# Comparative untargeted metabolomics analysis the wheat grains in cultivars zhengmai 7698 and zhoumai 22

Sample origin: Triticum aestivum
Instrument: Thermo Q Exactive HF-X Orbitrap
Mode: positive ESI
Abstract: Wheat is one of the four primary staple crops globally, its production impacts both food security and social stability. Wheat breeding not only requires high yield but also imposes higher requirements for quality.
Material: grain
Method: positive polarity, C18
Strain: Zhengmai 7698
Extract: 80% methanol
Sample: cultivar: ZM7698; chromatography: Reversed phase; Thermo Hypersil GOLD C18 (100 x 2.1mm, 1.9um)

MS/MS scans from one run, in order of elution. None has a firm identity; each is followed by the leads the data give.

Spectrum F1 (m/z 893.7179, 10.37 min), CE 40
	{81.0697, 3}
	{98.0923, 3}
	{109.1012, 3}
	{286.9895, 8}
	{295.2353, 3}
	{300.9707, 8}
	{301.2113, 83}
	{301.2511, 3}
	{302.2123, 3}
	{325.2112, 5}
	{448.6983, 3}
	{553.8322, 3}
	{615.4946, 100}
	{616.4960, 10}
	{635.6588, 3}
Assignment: Best ion formula, uncertain: C55H98NaO7+.
Fragment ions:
  615.4946 C37H68NaO5+

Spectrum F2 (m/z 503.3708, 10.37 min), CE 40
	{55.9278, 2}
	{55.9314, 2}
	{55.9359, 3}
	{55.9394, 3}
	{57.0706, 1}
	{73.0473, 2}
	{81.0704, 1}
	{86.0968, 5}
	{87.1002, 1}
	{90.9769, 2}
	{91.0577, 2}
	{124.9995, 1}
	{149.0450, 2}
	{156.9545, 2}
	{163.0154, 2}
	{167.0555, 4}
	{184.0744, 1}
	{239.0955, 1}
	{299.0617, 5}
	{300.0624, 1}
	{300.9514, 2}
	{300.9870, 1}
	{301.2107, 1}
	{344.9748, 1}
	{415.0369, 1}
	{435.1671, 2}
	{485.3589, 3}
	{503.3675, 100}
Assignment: By mass alone: 86.0968 C5H12N+, 81.0704 C6H9+, 57.0706 C4H9+. Formula: undetermined. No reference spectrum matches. The spectrum may be mixed.

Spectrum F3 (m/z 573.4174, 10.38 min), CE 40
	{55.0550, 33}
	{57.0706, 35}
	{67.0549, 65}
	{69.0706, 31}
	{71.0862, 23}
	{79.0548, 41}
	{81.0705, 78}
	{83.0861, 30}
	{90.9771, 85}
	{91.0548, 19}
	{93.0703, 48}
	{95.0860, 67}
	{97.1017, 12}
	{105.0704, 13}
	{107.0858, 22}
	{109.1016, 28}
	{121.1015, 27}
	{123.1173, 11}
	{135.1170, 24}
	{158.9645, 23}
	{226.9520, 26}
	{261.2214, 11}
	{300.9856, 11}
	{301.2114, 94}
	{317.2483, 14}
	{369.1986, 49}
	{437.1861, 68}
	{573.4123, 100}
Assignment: By mass alone: 135.1170 C10H15+, 123.1173 C9H15+, 121.1015 C9H13+, 109.1016 C8H13+, 107.0858 C8H11+, 105.0704 C8H9+, 97.1017 C7H13+, 95.0860 C7H11+, 93.0703 C7H9+, 91.0548 C7H7+, 83.0861 C6H11+, 81.0705 C6H9+, 79.0548 C6H7+, 71.0862 C5H11+, 69.0706 C5H9+, 67.0549 C5H7+, 57.0706 C4H9+, 55.0550 C4H7+. Often a marker: 91.0548 (benzyl or tropylium); isomers are possible. Formula: undetermined. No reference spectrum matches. The spectrum may be mixed.

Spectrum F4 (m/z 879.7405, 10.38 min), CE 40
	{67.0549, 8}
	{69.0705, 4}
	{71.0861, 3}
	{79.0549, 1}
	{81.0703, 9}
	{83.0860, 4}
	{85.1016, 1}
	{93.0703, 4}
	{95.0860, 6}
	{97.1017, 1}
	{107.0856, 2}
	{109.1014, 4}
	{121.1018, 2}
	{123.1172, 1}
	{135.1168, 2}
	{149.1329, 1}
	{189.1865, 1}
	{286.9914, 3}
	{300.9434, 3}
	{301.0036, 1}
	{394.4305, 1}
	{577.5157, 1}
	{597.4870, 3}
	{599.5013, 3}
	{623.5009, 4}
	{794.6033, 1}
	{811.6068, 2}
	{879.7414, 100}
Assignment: Ion C55H100NaO6+, likely [M+Na]+ of C55H100O6; structure open.
Fragment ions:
  67.0549 C5H7+
  69.0705 C5H9+
  71.0861 C5H11+
  79.0549 C6H7+
  81.0703 C6H9+
  83.0860 C6H11+
  85.1016 C6H13+
  93.0703 C7H9+
  95.0860 C7H11+
  97.1017 C7H13+
  107.0856 C8H11+
  109.1014 C8H13+
  121.1018 C9H13+
  123.1172 C9H15+
  135.1168 C10H15+
  149.1329 C11H17+
  577.5157 C35H70NaO4+
  599.5013 C37H68NaO4+
  623.5009 C39H68NaO4+
  879.7414 C55H100NaO6+ precursor

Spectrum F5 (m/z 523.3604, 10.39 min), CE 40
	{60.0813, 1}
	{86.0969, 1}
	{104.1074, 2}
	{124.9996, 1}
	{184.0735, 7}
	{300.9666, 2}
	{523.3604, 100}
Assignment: By mass alone: 104.1074 C5H14NO+, 86.0969 C5H12N+, 60.0813 C3H10N+. Often a marker: 104.1074 (choline); isomers are possible. Formula: undetermined. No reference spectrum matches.

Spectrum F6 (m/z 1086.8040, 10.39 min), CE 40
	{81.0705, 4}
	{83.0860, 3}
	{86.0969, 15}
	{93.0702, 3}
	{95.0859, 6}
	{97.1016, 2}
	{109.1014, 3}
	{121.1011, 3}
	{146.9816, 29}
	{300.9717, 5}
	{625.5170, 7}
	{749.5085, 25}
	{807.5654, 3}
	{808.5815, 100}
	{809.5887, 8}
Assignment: By mass alone: 95.0859 C7H11+, 86.0969 C5H12N+. Formula: undetermined. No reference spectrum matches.

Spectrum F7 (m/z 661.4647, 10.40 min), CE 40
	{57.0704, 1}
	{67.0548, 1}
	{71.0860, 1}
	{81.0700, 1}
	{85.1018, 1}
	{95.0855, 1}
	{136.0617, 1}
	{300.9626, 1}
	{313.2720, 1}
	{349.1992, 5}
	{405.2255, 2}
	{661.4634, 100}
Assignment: Ion C37H66NaO8+, likely [M+Na]+ of C37H66O8; structure open. Class: Fatty Acyls.
Structure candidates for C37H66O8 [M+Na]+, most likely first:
  CCCCCCCCCCCCCCCC(=O)OCC(O)COC(=O)CC=CCC1C(O)CC(O)C1C=CC(O)CCCCC: 0.07
  CCCCCC(O)C=CC1C(O)CC(O)C1CC=CCC(=O)OCC(O)COC(=O)CCCCCCCCCCCCC(C)C: 0.06
  something else: 0.87
Fragment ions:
  57.0704 C4H9+
  67.0548 C5H7+
  71.0860 C5H11+
  81.0700 C6H9+
  85.1018 C6H13+
  95.0855 C7H11+
  349.1992 C18H30NaO5+
  405.2255 C21H34NaO6+
  661.4634 C37H66NaO8+ precursor

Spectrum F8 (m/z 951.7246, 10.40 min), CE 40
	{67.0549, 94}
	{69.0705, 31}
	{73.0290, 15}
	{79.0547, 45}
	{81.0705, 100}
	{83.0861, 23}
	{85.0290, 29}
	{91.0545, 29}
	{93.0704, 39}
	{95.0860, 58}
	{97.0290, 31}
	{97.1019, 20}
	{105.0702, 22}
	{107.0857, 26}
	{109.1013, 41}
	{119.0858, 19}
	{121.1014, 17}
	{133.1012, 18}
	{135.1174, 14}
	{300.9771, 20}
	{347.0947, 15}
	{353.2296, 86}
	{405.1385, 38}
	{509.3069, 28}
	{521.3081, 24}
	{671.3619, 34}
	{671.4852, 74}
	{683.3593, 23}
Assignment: Best ion formula, uncertain: C57H100NaO9+.
Fragment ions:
  67.0549 C5H7+
  69.0705 C5H9+
  73.0290 C3H5O2+
  79.0547 C6H7+
  81.0705 C6H9+
  83.0861 C6H11+
  85.0290 C4H5O2+
  91.0545 C7H7+
  93.0704 C7H9+
  95.0860 C7H11+
  97.0290 C5H5O2+
  97.1019 C7H13+
  105.0702 C8H9+
  107.0857 C8H11+
  109.1013 C8H13+
  119.0858 C9H11+
  121.1014 C9H13+
  133.1012 C10H13+
  135.1174 C10H15+
  353.2296 C18H34NaO5+
  671.4852 C39H68NaO7+

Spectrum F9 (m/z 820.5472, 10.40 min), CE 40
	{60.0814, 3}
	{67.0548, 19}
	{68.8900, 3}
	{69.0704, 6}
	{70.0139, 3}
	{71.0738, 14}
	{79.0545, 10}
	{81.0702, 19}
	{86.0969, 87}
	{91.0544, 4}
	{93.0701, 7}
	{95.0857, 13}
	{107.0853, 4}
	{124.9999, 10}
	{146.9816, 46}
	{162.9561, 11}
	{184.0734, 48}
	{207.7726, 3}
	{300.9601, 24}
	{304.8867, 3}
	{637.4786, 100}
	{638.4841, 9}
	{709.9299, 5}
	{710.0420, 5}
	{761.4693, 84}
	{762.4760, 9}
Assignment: Ion C44H80NNaO9P+, likely [M+Na]+ of C44H80NO9P; structure open.
Fragment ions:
  67.0548 C5H7+
  69.0704 C5H9+
  79.0545 C6H7+
  81.0702 C6H9+
  86.0969 C5H12N+
  91.0544 C7H7+
  93.0701 C7H9+
  95.0857 C7H11+
  107.0853 C8H11+
  146.9816 C2H5NaO4P+

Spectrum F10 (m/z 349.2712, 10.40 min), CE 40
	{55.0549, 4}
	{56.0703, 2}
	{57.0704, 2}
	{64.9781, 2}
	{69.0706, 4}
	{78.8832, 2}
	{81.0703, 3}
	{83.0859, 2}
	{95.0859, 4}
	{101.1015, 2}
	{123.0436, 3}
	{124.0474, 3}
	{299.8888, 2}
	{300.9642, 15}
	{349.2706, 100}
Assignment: Composition C20H38NaO3+; not identified further. Another ion of the same compound would help confirm this.

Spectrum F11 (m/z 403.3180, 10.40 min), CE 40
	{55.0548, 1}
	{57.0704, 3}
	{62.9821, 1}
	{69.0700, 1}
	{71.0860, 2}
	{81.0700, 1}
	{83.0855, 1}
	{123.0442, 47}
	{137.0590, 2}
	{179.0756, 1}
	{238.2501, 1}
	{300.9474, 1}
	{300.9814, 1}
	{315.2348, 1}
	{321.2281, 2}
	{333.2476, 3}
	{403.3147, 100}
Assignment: By mass alone: 57.0704 C4H9+. Formula candidates: C24H44NaO3+ (score 0.13, explains 55%). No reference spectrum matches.

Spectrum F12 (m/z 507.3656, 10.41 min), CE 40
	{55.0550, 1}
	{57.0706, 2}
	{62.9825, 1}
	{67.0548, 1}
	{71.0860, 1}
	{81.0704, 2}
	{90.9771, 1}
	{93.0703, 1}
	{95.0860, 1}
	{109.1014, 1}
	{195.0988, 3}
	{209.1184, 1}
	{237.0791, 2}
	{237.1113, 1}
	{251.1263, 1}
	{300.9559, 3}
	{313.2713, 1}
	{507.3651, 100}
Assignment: Best ion formula, uncertain: C28H52NaO6+.
Fragment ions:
  55.0550 C4H7+
  57.0706 C4H9+
  67.0548 C5H7+
  71.0860 C5H11+
  81.0704 C6H9+
  93.0703 C7H9+
  95.0860 C7H11+
  109.1014 C8H13+
  195.0988 C9H16NaO3+
  209.1184 C12H17O3+
  237.1113 C11H18NaO4+
  251.1263 C12H20NaO4+
  507.3651 C28H52NaO6+ precursor

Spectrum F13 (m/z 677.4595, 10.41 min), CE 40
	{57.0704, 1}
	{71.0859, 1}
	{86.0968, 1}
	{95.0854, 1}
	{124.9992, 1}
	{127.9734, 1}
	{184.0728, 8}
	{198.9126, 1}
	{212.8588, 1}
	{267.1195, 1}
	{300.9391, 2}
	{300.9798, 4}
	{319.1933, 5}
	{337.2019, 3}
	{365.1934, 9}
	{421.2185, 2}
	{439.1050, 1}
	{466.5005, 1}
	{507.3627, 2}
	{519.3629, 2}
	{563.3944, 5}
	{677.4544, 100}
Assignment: By mass alone: 95.0854 C7H11+, 86.0968 C5H12N+, 71.0859 C5H11+, 57.0704 C4H9+. Formula: undetermined. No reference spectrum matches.

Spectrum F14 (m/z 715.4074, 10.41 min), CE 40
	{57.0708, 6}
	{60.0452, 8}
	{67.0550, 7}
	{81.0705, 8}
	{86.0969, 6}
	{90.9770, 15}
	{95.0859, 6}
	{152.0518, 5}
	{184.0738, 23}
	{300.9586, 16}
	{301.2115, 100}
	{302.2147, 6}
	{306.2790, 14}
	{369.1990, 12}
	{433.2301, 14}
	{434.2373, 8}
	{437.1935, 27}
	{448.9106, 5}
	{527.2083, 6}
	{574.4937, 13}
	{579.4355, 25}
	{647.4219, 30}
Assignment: By mass alone: 95.0859 C7H11+, 86.0969 C5H12N+, 81.0705 C6H9+, 67.0550 C5H7+, 60.0452 C2H6NO+, 57.0708 C4H9+. Formula: undetermined. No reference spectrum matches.

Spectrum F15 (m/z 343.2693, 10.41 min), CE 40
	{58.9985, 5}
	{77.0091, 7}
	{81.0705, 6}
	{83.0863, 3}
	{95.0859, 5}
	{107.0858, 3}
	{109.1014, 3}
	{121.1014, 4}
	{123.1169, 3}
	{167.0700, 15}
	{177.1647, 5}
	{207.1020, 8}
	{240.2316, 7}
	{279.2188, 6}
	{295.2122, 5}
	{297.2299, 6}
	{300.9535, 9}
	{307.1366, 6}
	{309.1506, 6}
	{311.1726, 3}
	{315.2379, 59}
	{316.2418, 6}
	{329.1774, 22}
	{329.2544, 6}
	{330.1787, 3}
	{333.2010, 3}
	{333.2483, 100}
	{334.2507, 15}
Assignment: Losses from the precursor: C2H4 to 315.2379. By mass alone: 95.0859 C7H11+, 81.0705 C6H9+. Formula: undetermined. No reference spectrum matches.
